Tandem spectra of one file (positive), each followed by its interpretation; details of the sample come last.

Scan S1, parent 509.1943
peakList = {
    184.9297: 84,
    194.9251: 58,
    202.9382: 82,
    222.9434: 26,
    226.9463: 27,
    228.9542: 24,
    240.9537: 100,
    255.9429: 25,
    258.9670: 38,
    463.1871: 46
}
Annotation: Losses from the precursor: CH2O2 to 463.1871. No formula scored well. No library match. RT 602 s.

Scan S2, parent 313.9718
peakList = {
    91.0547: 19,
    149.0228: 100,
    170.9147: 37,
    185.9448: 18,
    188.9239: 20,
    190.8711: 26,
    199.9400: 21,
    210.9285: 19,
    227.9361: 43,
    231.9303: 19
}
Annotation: Small ions: 91.0547 C7H7+. Possible markers: 91.0547 (benzyl or tropylium). No formula scored well. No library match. RT 565 s.

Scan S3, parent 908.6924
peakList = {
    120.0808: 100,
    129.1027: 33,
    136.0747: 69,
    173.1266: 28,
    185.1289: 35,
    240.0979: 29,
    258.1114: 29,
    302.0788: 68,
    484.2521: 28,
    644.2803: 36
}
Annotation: Small ions: 129.1027 C6H13N2O+, 120.0808 C8H10N+. Possible markers: 120.0808 (phenylalanine immonium). No formula scored well. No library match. RT 456 s.

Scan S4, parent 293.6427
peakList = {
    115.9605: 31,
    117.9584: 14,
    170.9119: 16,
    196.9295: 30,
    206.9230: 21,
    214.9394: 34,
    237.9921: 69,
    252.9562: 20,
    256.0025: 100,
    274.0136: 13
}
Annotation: No formula scored well. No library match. RT 525 s.

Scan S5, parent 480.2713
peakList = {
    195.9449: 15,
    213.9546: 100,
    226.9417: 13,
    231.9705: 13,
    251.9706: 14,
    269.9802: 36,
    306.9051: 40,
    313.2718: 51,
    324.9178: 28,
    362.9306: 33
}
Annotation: Ion formula probably C22H43NO8P+. Much of the strong signal is not assigned to this ion. RT 520 s.

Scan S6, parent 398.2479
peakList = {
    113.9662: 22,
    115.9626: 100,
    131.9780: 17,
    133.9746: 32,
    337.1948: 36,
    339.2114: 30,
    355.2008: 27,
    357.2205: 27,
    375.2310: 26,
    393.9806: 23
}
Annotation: No formula scored well. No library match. RT 731 s.

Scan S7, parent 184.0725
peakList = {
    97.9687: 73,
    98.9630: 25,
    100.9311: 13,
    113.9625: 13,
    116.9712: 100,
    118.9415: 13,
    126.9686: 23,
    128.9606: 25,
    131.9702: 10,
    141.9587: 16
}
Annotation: Ion formula probably C5H15NO4P+. Possibly formed in the source. Much of the strong signal is not assigned to this ion. RT 762 s.

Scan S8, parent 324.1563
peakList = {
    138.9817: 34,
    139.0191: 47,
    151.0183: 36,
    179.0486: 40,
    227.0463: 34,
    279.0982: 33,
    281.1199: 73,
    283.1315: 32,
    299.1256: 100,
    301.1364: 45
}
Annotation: Losses from the precursor: C2H7N to 279.0982. No formula scored well. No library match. RT 621 s.

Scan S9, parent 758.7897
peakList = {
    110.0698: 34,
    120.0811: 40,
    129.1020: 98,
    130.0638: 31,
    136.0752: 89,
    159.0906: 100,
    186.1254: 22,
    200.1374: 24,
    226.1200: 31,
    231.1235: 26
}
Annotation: Small ions: 120.0811 C8H10N+. Possible markers: 120.0811 (phenylalanine immonium). No formula scored well. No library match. RT 442 s.

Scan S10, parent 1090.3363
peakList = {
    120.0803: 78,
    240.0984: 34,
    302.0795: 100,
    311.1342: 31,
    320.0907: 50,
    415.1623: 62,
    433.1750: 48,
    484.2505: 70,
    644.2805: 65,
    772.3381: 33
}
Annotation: Small ions: 120.0803 C8H10N+. Possible markers: 120.0803 (phenylalanine immonium). No formula scored well. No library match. RT 456 s.

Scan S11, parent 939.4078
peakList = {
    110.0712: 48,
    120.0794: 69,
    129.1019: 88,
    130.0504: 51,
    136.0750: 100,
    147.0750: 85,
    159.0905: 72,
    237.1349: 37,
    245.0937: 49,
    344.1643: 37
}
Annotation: Small ions: 147.0750 C5H11N2O3+. No formula scored well. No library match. RT 417 s.

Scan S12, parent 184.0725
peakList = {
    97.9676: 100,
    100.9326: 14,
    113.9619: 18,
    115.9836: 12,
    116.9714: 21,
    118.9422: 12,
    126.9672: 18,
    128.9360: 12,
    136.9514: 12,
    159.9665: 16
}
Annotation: The ion is C5H15NO4P+. Possibly formed in the source. Much of the strong signal is not assigned to this ion. RT 516 s.

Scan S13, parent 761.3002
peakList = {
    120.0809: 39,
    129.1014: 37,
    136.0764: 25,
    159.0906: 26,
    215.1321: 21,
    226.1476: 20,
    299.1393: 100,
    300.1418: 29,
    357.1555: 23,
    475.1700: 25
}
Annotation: Small ions: 136.0764 C8H10NO+, 120.0809 C8H10N+. Possible markers: 136.0764 (tyrosine immonium), 120.0809 (phenylalanine immonium). No formula scored well. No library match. RT 451 s.

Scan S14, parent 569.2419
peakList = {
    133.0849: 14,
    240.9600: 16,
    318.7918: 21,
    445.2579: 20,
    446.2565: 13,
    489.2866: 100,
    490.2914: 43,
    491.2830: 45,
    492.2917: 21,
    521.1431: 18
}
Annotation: Losses from the precursor: SO3 to 489.2866. No formula scored well. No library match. RT 602 s.

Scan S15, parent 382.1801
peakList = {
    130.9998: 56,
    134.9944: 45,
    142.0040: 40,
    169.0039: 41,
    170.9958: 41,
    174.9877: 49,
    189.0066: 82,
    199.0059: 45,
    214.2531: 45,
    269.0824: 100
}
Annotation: No formula scored well. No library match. RT 698 s.

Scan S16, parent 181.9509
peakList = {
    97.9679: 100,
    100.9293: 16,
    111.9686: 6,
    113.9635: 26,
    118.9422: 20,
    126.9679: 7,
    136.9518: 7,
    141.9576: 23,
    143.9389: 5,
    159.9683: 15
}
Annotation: Likely inorganic or metal-containing ion. Estimated probability 0.80. RT 617 s.

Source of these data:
Organism: Homo sapiens
Mass spectrometer: maXis
Sample: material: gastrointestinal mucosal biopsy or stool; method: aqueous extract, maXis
Project: Human dataset
Accession: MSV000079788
